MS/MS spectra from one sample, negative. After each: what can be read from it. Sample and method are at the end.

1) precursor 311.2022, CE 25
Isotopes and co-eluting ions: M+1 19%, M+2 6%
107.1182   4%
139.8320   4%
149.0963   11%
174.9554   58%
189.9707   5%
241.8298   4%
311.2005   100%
Best ion formula, uncertain: C21H27O2-. This scan alone may not settle the call. Observed at 11.8 min.

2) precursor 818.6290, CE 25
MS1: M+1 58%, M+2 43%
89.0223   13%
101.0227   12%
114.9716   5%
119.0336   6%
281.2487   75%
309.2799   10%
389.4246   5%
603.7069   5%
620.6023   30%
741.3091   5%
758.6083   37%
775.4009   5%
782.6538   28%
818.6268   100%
Precursor loses C2H4O2 to 758.6083. Peaks explained: 758.6083 C44H85ClNO6-, 309.2799 C20H37O2-, 281.2487 C18H33O2-. A weak lead: HexCer 40:1;O2, C46H89NO8, [M+Cl]-. Observed at 12.0 min.

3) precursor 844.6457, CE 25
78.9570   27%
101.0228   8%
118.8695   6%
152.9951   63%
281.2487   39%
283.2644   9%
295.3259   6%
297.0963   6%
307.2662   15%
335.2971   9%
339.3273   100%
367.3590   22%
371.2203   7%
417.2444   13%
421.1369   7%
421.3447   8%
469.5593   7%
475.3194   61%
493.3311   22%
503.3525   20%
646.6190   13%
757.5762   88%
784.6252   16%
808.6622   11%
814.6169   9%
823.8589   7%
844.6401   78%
A weak lead: HexCer 42:2;O2, C48H91NO8, [M+Cl]-. Another ion of the same compound would help confirm this. The spectrum may be mixed. Observed at 11.9 min.

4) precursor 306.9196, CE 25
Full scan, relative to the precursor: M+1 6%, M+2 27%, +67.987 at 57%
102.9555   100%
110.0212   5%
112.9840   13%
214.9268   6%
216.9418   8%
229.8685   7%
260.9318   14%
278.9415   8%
Reads as inorganic or metal-containing ion. Observed at 11.8 min.

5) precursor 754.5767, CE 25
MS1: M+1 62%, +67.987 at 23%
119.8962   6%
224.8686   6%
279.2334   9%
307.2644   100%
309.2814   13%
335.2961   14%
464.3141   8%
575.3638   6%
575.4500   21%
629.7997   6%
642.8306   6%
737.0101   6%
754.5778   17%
Ion C43H81NO7P-, likely [M-H]- of C43H82NO7P; structure open. Observed at 11.8 min.

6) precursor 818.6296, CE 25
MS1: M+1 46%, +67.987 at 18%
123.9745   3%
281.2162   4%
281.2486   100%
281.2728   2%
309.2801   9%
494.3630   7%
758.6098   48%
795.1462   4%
A weak lead: PC O-36:1, C44H88NO7P, [M+HCOO]-. Observed at 11.8 min.

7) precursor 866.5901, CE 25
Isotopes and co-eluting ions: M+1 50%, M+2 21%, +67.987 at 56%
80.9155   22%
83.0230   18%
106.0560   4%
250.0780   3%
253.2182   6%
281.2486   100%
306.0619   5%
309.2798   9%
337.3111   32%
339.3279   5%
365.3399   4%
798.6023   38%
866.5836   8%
A weak lead: PE 40:2, C45H86NO8P, [M-H+HCOONa]-. Another ion of the same compound would help confirm this. Observed at 12.0 min.

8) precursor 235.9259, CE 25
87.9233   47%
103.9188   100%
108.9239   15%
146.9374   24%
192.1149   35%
Reads as inorganic or metal-containing ion. Observed at 11.9 min.

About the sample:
MS platform: Thermo Q Exactive Orbitrap
Sample metadata: run type: pooled QC; method: negative ion mode; chromatography: Reversed phase; ACQUITY UPLC CSH C18 (150 x 2.1mm,1.7um); sample source: Renal cancer cells (RCC4) Factor Value[Ion; material: Renal cancer cells (RCC4)
Study: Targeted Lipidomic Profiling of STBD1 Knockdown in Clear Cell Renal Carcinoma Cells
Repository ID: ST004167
